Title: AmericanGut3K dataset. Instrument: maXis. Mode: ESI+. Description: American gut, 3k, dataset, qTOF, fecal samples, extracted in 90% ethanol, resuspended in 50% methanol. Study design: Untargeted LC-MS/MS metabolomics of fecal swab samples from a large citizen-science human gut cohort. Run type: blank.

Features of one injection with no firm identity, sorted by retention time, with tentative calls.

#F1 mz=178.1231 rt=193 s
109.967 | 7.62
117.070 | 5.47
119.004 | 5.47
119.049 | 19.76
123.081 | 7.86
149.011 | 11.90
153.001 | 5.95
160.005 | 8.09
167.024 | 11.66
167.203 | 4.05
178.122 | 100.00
Ion formula probably C11H16NO+.

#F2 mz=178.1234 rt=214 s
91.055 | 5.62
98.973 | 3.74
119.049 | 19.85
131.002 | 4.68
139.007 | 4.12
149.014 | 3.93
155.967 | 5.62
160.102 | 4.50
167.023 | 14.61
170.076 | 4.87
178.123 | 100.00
Ion formula probably C11H16NO+.

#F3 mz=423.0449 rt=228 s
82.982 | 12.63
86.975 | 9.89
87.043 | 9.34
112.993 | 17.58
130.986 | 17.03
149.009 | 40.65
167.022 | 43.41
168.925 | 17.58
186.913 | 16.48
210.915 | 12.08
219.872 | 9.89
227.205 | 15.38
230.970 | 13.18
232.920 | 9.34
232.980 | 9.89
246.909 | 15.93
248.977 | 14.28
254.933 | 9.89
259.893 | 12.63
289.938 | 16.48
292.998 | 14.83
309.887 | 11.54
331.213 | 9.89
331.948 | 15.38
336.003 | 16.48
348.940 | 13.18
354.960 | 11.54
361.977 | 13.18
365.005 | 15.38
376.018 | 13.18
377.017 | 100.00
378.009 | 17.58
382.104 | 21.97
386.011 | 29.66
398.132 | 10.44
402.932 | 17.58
Tentative formulas, best first: C12H15N4O11S+ 0.09.

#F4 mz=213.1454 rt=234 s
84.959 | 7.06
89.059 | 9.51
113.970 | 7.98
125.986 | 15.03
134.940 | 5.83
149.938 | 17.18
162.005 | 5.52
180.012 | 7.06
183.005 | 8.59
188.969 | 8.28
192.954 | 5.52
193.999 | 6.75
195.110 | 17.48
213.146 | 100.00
Ion formula probably C10H22NaO3+. This ion alone may not settle the call.

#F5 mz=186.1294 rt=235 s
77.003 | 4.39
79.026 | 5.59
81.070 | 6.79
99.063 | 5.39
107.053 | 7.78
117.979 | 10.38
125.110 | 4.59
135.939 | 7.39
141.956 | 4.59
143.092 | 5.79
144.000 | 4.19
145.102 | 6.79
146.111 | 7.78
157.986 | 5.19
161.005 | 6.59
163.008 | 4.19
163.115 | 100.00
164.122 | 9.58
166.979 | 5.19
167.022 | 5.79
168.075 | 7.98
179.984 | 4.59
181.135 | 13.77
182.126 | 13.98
Low-mass fragments fit 81.070 C6H9+.

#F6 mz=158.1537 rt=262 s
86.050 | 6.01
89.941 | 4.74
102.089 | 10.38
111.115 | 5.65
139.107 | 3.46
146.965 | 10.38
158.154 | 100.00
Ion formula probably C9H20NO+.

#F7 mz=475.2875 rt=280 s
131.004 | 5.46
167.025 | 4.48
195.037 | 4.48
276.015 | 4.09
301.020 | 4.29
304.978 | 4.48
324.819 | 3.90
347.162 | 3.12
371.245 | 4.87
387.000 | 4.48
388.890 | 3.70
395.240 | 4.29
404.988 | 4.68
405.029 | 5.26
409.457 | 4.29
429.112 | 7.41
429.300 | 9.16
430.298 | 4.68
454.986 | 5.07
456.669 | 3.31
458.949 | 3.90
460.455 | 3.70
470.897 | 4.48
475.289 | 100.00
Ion formula probably C28H43O4S+. A better scan would help confirm this.

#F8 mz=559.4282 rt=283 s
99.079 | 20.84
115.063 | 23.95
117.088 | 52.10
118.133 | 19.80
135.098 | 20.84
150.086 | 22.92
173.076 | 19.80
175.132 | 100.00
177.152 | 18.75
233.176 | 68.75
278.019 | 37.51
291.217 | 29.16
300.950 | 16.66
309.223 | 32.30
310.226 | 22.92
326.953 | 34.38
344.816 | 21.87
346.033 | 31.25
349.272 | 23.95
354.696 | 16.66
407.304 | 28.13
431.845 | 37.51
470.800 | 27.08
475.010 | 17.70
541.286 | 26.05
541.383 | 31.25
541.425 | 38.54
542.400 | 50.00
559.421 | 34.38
Precursor loses NH3 to 542.400. Low-mass fragments fit 118.133 C5H16N3+.

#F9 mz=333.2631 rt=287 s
81.068 | 5.58
84.086 | 5.13
85.103 | 6.92
93.068 | 6.48
95.085 | 22.33 <C7H11+>
98.107 | 5.13
107.078 | 5.80
111.117 | 15.84 <C8H15+>
114.098 | 5.58
121.100 | 9.82
123.114 | 5.13
147.120 | 12.05
149.019 | 6.92
161.133 | 8.04
166.130 | 7.37
167.011 | 10.05
169.017 | 5.36
173.130 | 6.25
183.120 | 5.36
183.139 | 6.25
187.132 | 29.25 <C10H19O3+>
201.146 | 10.27
209.153 | 6.48
230.825 | 6.25
233.223 | 10.94
251.093 | 6.48
261.220 | 9.60 <C18H29O+>
279.231 | 100.00 <C18H31O2+>
280.234 | 23.22
285.062 | 8.70
286.888 | 7.14
296.006 | 7.37
297.243 | 30.59 <C18H33O3+>
305.175 | 6.48
331.203 | 14.51
331.228 | 8.04
C18H37O5+; most likely C18H36O5 as [M+H]+. No structure assigned. Confidence 0.80.

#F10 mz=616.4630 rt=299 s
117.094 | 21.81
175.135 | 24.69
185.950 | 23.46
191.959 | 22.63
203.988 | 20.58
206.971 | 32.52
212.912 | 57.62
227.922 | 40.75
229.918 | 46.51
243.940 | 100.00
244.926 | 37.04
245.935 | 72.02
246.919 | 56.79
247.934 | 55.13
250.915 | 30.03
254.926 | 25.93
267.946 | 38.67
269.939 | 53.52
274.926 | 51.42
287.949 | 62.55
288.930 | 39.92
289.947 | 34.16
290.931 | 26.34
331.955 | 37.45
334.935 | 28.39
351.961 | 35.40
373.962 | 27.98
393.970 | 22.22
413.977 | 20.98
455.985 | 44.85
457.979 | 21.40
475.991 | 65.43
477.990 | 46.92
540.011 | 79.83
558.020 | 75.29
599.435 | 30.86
Ion formula probably C30H66NO11+. A better scan would help confirm this. Much of the strong signal is not assigned to this ion.

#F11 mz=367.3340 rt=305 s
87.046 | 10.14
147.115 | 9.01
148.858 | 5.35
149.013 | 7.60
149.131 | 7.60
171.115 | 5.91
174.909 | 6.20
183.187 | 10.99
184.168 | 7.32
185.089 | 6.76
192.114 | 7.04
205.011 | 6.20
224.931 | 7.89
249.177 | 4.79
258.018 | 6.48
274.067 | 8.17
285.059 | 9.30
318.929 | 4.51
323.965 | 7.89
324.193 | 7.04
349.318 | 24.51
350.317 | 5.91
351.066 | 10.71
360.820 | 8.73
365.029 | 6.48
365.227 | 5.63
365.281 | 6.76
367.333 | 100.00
Ion formula probably C22H43N2O2+. A better scan would help confirm this.

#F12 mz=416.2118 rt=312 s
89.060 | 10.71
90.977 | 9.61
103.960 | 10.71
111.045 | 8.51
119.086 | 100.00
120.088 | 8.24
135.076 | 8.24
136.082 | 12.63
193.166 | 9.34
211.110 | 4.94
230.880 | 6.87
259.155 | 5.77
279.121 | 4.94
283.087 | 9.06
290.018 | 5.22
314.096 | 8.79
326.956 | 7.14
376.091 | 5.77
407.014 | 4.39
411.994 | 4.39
Low-mass fragments fit 119.086 C9H11+, 89.060 C4H9O2+.

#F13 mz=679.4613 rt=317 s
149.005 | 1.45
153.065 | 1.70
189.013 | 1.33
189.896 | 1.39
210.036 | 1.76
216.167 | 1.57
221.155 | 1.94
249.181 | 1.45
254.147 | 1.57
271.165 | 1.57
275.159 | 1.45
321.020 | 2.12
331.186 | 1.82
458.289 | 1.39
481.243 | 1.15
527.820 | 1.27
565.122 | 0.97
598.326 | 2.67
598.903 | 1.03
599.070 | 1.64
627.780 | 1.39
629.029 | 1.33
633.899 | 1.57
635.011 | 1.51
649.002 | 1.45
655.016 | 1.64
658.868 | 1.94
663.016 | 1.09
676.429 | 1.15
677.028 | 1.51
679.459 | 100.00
Ion formula probably C33H68NaO12+. This ion alone may not settle the call.

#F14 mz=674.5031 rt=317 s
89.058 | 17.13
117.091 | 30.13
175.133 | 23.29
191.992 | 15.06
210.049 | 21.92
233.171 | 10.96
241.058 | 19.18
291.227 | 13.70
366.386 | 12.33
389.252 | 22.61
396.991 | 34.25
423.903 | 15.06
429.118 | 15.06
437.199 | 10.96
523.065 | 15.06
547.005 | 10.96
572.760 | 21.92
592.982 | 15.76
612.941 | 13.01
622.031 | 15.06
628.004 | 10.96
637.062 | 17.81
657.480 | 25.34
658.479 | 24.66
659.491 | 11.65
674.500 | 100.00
Composition C33H72NO12+; not identified further. A better scan would help confirm this.

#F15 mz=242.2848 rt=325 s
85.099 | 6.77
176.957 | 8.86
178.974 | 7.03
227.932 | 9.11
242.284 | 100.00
Ion formula probably C16H36N+.
